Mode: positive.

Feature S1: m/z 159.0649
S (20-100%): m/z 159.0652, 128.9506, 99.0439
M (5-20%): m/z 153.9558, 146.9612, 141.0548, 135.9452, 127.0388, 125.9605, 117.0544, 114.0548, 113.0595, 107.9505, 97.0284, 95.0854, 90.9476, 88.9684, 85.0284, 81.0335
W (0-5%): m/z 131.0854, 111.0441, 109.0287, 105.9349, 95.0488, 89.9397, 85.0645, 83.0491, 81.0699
By mass alone: 141.0548 C7H9O3+, 127.0388 C6H7O3+, 117.0544 C5H9O3+, 114.0548 C5H8NO2+, 113.0595 C6H9O2+, 111.0441 C6H7O2+, 99.0439 C5H7O2+, 97.0284 C5H5O2+, 95.0488 C6H7O+, 85.0645 C5H9O+, 85.0284 C4H5O2+, 83.0491 C5H7O+, 81.0699 C6H9+, 81.0335 C5H5O+. RT = 1.5 min

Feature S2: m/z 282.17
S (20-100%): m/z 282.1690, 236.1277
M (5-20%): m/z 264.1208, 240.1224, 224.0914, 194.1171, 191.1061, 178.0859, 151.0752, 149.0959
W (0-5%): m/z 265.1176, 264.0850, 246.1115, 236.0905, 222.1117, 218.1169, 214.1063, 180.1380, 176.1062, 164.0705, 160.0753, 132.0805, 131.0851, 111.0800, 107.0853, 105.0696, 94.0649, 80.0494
By mass alone: 151.0752 C9H11O2+, 149.0959 C10H13O+, 132.0805 C9H10N+, 131.0851 C10H11+, 111.0800 C7H11O+, 107.0853 C8H11+, 105.0696 C8H9+, 94.0649 C6H8N+, 80.0494 C5H6N+. RT = 1.5 min

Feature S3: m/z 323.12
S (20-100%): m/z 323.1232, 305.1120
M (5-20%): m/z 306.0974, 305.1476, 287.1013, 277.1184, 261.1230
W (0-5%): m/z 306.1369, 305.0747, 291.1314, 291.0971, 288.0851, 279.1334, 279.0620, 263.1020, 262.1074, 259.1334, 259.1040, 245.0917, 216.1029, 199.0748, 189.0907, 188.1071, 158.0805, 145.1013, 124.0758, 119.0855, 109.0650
By mass alone: 158.0805 C7H12NO3+, 124.0758 C7H10NO+, 119.0855 C9H11+, 109.0650 C7H9O+. RT = 1.5 min

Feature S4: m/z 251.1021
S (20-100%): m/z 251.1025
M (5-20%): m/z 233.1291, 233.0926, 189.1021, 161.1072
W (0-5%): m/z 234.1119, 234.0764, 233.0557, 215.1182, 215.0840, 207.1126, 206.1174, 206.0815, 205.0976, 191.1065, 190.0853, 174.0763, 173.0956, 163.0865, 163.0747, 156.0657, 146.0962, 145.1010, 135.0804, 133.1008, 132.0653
By mass alone: 161.1072 C10H13N2+, 156.0657 C7H10NO3+, 146.0962 C10H12N+, 135.0804 C9H11O+, 132.0653 C5H10NO3+. RT = 1.5 min

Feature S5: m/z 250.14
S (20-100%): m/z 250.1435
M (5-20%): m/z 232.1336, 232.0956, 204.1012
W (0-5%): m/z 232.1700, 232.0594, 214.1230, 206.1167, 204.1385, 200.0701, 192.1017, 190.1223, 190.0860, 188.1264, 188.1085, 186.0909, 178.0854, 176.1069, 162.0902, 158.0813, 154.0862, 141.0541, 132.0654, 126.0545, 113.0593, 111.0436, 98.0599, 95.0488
By mass alone: 158.0813 C7H12NO3+, 154.0862 C8H12NO2+, 141.0541 C7H9O3+, 132.0654 C5H10NO3+, 126.0545 C6H8NO2+, 113.0593 C6H9O2+, 111.0436 C6H7O2+, 98.0599 C5H8NO+, 95.0488 C6H7O+. RT = 1.5 min

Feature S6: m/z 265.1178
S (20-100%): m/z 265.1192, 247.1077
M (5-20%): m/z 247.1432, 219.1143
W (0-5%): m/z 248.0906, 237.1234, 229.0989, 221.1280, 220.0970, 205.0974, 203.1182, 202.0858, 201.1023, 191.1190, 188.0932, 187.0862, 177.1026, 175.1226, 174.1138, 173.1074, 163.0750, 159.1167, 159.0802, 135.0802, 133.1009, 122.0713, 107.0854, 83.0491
By mass alone: 173.1074 C11H13N2+, 159.1167 C12H15+, 135.0802 C9H11O+, 122.0713 C6H8N3+, 107.0854 C8H11+, 83.0491 C5H7O+. RT = 1.5 min

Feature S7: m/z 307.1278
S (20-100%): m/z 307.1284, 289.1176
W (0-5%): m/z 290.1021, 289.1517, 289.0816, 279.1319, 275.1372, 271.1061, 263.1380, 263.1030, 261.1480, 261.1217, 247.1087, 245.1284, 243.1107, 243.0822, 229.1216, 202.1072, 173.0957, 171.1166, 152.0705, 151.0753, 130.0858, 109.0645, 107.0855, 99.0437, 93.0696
By mass alone: 151.0753 C9H11O2+. RT = 1.5 min

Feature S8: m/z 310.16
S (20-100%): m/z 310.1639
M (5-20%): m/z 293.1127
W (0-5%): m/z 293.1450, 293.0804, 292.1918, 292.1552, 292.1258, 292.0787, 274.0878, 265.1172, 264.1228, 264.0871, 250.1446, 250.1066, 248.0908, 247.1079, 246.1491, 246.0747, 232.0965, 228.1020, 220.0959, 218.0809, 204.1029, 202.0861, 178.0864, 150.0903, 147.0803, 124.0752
No annotation. RT = 1.5 min
